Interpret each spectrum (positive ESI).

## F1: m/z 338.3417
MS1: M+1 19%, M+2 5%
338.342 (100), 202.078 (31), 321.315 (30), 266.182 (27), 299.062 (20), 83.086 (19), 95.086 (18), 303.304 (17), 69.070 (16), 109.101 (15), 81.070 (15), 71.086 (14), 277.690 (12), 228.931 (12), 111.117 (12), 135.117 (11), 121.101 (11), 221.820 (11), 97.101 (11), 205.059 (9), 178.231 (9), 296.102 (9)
Ion formula C22H44NO+; adduct and structure open. Estimated probability 0.98. Observed at 1227 s. Energy setting: 25.
Peak formulas, by exact mass: 338.342 C22H44NO+ precursor | 321.315 C22H41O+ (loss of NH3) | 303.304 C22H39+ (loss of H2O + NH3) | 135.117 C10H15+ | 121.101 C9H13+ | 111.117 C8H15+ | 109.101 C8H13+ | 97.101 C7H13+ | 95.086 C7H11+ | 83.086 C6H11+ | 81.070 C6H9+ | 71.086 C5H11+ | 69.070 C5H9+

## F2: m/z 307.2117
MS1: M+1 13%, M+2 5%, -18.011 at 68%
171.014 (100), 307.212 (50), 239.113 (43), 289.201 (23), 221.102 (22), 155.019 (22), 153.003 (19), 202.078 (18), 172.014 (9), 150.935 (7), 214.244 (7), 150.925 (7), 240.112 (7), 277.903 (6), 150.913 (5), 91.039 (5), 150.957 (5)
Mass differences fit H2O to 289.201. Fragments with one fitting formula: 91.039 C3H7O3+. Observed at 1031 s. Energy setting: 25.

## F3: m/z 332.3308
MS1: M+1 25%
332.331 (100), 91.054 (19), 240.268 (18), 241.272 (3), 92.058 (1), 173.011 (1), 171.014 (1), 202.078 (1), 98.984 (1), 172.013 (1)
[M]+ of C23H42N; a weak lead is Benzyl-dimethyl-tetradecylammonium, CCCCCCCCCCCCCC[N+](C)(C)Cc1ccccc1 or something close to it. Estimated probability 0.64. Observed at 1104 s. Energy setting: 25.
Structure candidates for C23H42N [M]+, most likely first: Benzyl-dimethyl-tetradecylammonium, CCCCCCCCCCCCCC[N+](C)(C)Cc1ccccc1 (0.64) | not listed (0.36)
Peak formulas, by exact mass: 332.331 C23H42N+ precursor | 240.268 C16H34N+ (loss of C7H8) | 91.054 C7H7+

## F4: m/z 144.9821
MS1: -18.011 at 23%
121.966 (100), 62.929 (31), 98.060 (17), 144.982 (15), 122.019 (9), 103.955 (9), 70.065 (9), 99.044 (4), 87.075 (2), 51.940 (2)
Likely inorganic or metal-containing ion. Estimated probability 0.80. Observed at 1188 s. Energy setting: 25.

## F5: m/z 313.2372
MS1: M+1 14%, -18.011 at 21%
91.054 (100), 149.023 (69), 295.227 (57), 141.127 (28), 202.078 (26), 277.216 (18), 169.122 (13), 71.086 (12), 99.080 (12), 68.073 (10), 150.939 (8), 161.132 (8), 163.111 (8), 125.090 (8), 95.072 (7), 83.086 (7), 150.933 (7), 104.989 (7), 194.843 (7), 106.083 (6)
Best ion formula, uncertain: C18H33O4+. Estimated probability 0.89. Observed at 1085 s. Energy setting: 25.
Peak formulas, by exact mass: 295.227 C18H31O3+ (loss of H2O) | 277.216 C18H29O2+ (loss of 2 H2O) | 169.122 C10H17O2+ | 163.111 C11H15O+ | 161.132 C12H17+ | 141.127 C9H17O+ | 99.080 C6H11O+ | 91.054 C7H7+ | 83.086 C6H11+ | 71.086 C5H11+

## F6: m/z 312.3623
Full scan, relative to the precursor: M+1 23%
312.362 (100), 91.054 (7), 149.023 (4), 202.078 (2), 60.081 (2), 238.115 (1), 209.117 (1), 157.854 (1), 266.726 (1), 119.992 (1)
Fragments with one fitting formula: 91.054 C7H7+, 60.081 C3H10N+. Commonly read as 91.054 (benzyl or tropylium), though other structures fit. Observed at 1182 s. Energy setting: 25.

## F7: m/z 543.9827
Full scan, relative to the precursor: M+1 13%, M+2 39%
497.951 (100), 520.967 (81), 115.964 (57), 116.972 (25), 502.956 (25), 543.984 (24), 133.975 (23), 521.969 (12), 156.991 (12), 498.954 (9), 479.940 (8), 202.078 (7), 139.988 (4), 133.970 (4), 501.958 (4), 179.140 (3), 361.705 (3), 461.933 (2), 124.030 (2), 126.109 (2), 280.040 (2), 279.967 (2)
Likely inorganic or metal-containing ion. Estimated probability 0.80. Observed at 1113 s. Energy setting: 25.

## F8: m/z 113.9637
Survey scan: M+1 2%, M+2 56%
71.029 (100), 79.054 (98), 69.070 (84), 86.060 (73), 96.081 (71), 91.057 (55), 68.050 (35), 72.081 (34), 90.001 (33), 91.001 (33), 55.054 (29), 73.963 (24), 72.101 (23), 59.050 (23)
Not annotated. Observed at 1201 s. Energy setting: 25.

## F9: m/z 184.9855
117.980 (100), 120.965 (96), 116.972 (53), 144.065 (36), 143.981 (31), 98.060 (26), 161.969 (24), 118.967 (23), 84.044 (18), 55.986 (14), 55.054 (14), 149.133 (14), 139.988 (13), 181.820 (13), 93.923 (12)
Likely inorganic or metal-containing ion. Estimated probability 0.65. Observed at 1171 s. Energy setting: 25.

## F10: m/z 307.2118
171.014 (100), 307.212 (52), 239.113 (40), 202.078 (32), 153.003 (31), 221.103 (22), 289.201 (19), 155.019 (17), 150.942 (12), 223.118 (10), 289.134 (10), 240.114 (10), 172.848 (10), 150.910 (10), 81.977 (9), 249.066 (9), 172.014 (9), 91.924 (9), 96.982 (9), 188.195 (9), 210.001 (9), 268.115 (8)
Unknown. The spectrum may be mixed. Observed at 1229 s. Energy setting: 25.

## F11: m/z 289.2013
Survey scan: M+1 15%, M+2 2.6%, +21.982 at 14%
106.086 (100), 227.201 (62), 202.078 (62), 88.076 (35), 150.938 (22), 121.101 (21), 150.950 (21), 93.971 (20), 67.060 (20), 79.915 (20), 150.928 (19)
Fragments with one fitting formula: 88.076 C4H10NO+. Observed at 1220 s. Energy setting: 25.

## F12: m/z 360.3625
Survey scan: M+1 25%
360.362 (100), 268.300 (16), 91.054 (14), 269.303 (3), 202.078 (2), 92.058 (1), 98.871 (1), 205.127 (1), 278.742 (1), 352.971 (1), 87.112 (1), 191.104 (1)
Tentative formulas, best first: C25H46N+, score 0.63. Under C25H46N+: fragments: 268.300 C18H38N+, 91.054 C7H7+. Observed at 1181 s. Energy setting: 25.

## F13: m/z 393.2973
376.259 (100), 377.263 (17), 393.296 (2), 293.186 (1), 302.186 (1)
Ion formula C22H42NaO4+; adduct and structure open. Another ion of the same compound would help confirm this. The spectrum may be mixed. Observed at 1194 s. Energy setting: 25.

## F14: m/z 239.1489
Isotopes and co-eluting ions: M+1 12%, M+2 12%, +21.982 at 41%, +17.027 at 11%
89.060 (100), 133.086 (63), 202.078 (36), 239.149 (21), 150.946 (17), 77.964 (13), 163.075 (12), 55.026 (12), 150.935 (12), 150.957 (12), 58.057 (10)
Likely pentaethylene glycol, OCCOCCOCCOCCOCCO (C10H22O6, [M+H]+). Estimated probability 0.72. Observed at 1095 s. Energy setting: 25.
Structure candidates for C10H22O6 [M+H]+, most likely first: pentaethylene glycol, OCCOCCOCCOCCOCCO (0.72) | not listed (0.28)
Peak formulas, by exact mass: 239.149 C10H23O6+ precursor | 133.086 C6H13O3+ from *CCOCCOCCO | 89.060 C4H9O2+ from *CCOCCO

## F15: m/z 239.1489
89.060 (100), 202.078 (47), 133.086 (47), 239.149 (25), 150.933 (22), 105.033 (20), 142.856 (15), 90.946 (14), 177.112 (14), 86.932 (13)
[M+H]+ of C10H22O6; best candidate, uncertain: pentaethylene glycol, OCCOCCOCCOCCOCCO. Estimated probability 0.66. The spectrum may be mixed. Observed at 1190 s. Energy setting: 25.
Structure candidates for C10H22O6 [M+H]+, most likely first: pentaethylene glycol, OCCOCCOCCOCCOCCO (0.66) | not listed (0.34)
Peak formulas, by exact mass: 239.149 C10H23O6+ precursor | 177.112 C8H17O4+ (loss of C2H6O2) | 133.086 C6H13O3+ | 105.033 C7H5O+ | 89.060 C4H9O2+

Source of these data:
Sample origin: Homo sapiens
Acquired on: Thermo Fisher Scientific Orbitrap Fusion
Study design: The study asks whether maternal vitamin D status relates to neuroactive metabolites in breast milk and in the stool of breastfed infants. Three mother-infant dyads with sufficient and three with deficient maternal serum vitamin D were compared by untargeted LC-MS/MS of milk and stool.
Extract: methanol
Material: breast milk
Clinical group: maternal vitamin D sufficient (25-D >45 ng/mL)
Sample: sample source: Maternal Breast Milk MS Ionization; chromatography: Reversed phase; Phenomenex Luna C18 (100 mm x 1 mm, 3-micron, 100 angstrom Pore)
Dataset: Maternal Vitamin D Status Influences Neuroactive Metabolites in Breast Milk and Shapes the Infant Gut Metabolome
